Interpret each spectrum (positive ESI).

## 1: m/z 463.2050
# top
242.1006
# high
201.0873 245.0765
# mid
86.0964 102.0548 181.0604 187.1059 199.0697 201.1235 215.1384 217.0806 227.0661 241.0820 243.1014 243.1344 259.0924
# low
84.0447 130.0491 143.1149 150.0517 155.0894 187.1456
Low-mass fragments fit 130.0491 C5H8NO3+, 102.0548 C4H8NO2+, 86.0964 C5H12N+, 84.0447 C4H6NO+. Often a marker: 86.0964 (leucine or isoleucine immonium); isomers are possible. RT = 32 s

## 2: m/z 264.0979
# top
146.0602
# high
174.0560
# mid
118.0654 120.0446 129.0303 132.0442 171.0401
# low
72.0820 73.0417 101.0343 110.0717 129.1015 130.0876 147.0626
Ion formula probably C12H14N3O4+. RT = 69 s.
Peak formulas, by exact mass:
  171.0401 C6H7N2O4+
  146.0602 C9H8NO+
  132.0442 C8H6NO+
  129.0303 C4H5N2O3+
  120.0446 C7H6NO+
  118.0654 C8H8N+
  110.0717 C5H8N3+
  101.0343 C3H5N2O2+

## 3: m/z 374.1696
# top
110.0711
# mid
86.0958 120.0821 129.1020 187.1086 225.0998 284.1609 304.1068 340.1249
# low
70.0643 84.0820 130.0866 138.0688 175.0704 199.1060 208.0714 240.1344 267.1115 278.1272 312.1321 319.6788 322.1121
Low-mass fragments fit 130.0866 C6H12NO2+, 129.1020 C6H13N2O+, 110.0711 C5H8N3+, 86.0958 C5H12N+. Often a marker: 110.0711 (histidine immonium), 86.0958 (leucine or isoleucine immonium); isomers are possible. RT = 174 s

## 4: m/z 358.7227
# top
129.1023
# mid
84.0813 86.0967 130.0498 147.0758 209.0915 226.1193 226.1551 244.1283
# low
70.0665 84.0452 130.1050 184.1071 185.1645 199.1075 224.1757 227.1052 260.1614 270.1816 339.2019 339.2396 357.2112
Low-mass fragments fit 147.0758 C5H11N2O3+, 130.0498 C5H8NO3+, 129.1023 C6H13N2O+, 86.0967 C5H12N+, 84.0813 C5H10N+. Often a marker: 86.0967 (leucine or isoleucine immonium), 84.0813 (lysine or pipecolate immonium); isomers are possible. RT = 178 s

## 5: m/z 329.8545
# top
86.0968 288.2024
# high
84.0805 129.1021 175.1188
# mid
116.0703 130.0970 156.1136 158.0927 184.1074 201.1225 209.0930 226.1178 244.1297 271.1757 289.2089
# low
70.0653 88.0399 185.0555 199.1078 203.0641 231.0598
Low-mass fragments fit 129.1021 C6H13N2O+, 116.0703 C5H10NO2+, 88.0399 C3H6NO2+, 86.0968 C5H12N+, 84.0805 C5H10N+, 70.0653 C4H8N+. Often a marker: 86.0968 (leucine or isoleucine immonium), 84.0805 (lysine or pipecolate immonium); isomers are possible. RT = 179 s

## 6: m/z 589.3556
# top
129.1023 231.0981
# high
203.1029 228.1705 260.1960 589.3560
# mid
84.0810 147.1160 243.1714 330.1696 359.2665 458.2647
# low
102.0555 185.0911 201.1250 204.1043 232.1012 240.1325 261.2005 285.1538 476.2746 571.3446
Low-mass fragments fit 129.1023 C6H13N2O+, 102.0555 C4H8NO2+, 84.0810 C5H10N+. RT = 186 s

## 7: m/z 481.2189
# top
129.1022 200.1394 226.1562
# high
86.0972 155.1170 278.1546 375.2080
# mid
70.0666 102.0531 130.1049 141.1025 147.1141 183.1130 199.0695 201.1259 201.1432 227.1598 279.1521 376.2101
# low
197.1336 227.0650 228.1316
Low-mass fragments fit 141.1025 C7H13N2O+, 129.1022 C6H13N2O+. RT = 187 s

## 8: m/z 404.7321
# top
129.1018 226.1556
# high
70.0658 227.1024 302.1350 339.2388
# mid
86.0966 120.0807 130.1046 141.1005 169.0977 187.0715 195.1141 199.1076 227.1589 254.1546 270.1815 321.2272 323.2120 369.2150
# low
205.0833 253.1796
Low-mass fragments fit 120.0807 C8H10N+, 86.0966 C5H12N+, 70.0658 C4H8N+. Often a marker: 70.0658 (proline immonium); isomers are possible. RT = 188 s

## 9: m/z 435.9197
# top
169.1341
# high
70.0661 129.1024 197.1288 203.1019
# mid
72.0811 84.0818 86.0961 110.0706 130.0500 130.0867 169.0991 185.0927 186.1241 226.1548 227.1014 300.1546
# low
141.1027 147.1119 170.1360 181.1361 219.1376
Low-mass fragments fit 169.1341 C9H17N2O+, 141.1027 C7H13N2O+, 130.0867 C6H12NO2+, 130.0500 C5H8NO3+, 129.1024 C6H13N2O+, 110.0706 C5H8N3+, 86.0961 C5H12N+, 72.0811 C4H10N+. Often a marker: 86.0961 (leucine or isoleucine immonium); isomers are possible. RT = 189 s

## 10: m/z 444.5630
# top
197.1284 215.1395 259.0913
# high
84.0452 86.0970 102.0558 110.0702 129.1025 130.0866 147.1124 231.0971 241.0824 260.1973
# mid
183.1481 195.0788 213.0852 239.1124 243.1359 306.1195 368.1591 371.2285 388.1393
Low-mass fragments fit 147.1124 C6H15N2O2+, 130.0866 C6H12NO2+, 129.1025 C6H13N2O+, 86.0970 C5H12N+. Often a marker: 86.0970 (leucine or isoleucine immonium); isomers are possible. RT = 189 s

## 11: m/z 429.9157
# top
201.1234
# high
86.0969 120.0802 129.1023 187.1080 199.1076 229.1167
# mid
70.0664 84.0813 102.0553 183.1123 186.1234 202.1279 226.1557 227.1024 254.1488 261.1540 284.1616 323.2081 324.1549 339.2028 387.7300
Low-mass fragments fit 129.1023 C6H13N2O+, 120.0802 C8H10N+, 102.0553 C4H8NO2+, 86.0969 C5H12N+, 84.0813 C5H10N+. Often a marker: 120.0802 (phenylalanine immonium), 86.0969 (leucine or isoleucine immonium); isomers are possible. RT = 191 s

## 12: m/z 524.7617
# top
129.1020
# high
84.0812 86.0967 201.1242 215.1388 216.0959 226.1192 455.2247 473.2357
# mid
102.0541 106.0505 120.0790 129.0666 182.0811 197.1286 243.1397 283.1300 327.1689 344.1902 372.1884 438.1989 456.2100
Low-mass fragments fit 129.1020 C6H13N2O+, 106.0505 C3H8NO3+, 86.0967 C5H12N+, 84.0812 C5H10N+. Often a marker: 86.0967 (leucine or isoleucine immonium), 84.0812 (lysine or pipecolate immonium); isomers are possible. RT = 193 s

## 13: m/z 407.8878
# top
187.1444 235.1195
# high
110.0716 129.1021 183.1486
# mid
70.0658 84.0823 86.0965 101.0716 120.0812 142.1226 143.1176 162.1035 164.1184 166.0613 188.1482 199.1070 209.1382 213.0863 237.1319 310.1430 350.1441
Low-mass fragments fit 142.1226 C8H16NO+, 129.1021 C6H13N2O+, 120.0812 C8H10N+, 101.0716 C4H9N2O+, 86.0965 C5H12N+, 70.0658 C4H8N+. Often a marker: 120.0812 (phenylalanine immonium), 86.0965 (leucine or isoleucine immonium), 70.0658 (proline immonium); isomers are possible. RT = 199 s

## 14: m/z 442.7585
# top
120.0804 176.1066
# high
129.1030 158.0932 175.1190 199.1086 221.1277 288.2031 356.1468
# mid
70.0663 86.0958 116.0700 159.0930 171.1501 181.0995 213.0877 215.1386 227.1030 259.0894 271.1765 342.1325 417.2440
Low-mass fragments fit 120.0804 C8H10N+, 116.0700 C5H10NO2+, 86.0958 C5H12N+. Often a marker: 120.0804 (phenylalanine immonium), 86.0958 (leucine or isoleucine immonium); isomers are possible. RT = 201 s

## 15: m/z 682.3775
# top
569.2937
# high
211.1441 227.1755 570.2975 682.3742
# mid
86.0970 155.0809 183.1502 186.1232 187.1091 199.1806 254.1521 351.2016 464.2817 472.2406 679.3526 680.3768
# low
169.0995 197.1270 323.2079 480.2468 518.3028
Low-mass fragments fit 86.0970 C5H12N+. RT = 204 s

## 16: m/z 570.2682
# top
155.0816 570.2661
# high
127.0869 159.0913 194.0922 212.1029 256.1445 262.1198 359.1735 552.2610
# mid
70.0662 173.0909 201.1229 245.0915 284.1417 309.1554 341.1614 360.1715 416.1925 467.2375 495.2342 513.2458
Ranked ion formulas (unconfirmed): C27H36N7O7+ (95% of fragment height). Precursor loses C2H5NO2 to 495.2342. Low-mass fragments fit 159.0913 C10H11N2+, 155.0816 C7H11N2O2+, 127.0869 C6H11N2O+. Often a marker: 159.0913 (tryptophan immonium); isomers are possible. RT = 208 s

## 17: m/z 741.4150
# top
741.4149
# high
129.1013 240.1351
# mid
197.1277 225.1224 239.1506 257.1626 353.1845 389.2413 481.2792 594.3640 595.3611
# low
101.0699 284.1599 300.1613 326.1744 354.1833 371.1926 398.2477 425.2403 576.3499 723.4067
No confident match or formula. RT = 212 s

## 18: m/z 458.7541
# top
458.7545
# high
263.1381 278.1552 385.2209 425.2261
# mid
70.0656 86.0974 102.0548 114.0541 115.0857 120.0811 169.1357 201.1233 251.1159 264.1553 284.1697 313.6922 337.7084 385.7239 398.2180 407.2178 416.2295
Low-mass fragments fit 120.0811 C8H10N+, 102.0548 C4H8NO2+, 70.0656 C4H8N+. Often a marker: 120.0811 (phenylalanine immonium), 70.0656 (proline immonium); isomers are possible. RT = 215 s

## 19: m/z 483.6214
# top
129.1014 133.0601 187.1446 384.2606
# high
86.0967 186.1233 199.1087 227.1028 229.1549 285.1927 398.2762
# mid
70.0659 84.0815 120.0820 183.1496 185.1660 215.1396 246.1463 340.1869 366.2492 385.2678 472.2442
Low-mass fragments fit 86.0967 C5H12N+, 84.0815 C5H10N+, 70.0659 C4H8N+. Often a marker: 86.0967 (leucine or isoleucine immonium), 84.0815 (lysine or pipecolate immonium), 70.0659 (proline immonium); isomers are possible. RT = 217 s

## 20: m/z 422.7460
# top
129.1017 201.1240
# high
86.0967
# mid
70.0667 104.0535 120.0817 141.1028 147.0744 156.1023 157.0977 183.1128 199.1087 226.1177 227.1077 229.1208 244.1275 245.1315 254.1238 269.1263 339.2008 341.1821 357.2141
Low-mass fragments fit 156.1023 C8H14NO2+, 141.1028 C7H13N2O+, 86.0967 C5H12N+. Often a marker: 86.0967 (leucine or isoleucine immonium); isomers are possible. RT = 220 s

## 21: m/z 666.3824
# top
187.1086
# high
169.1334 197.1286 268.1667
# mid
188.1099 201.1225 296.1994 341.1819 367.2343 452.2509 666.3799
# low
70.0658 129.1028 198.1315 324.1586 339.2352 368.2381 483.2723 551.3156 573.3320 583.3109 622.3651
Ion formula probably C31H52N7O9+. RT = 221 s.
Peak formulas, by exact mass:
  666.3799 C31H52N7O9+ precursor
  452.2509 C21H34N5O6+
  367.2343 C18H31N4O4+
  339.2352 C12H31N6O5+
  324.1586 C20H22NO3+
  201.1225 C9H17N2O3+
  197.1286 C10H17N2O2+
  187.1086 C8H15N2O3+
  169.1334 C9H17N2O+
  129.1028 C6H13N2O+
  70.0658 C4H8N+

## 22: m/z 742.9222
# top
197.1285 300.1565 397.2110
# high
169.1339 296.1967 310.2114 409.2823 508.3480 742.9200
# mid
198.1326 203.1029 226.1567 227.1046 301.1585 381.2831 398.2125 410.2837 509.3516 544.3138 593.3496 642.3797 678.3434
Low-mass fragments fit 169.1339 C9H17N2O+. RT = 223 s

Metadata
Source given for the study: food metagenome
Acquired on: maXis
Sample: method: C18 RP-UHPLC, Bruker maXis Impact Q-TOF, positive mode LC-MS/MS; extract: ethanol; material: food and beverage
Title: Global Foodomics dataset 3500
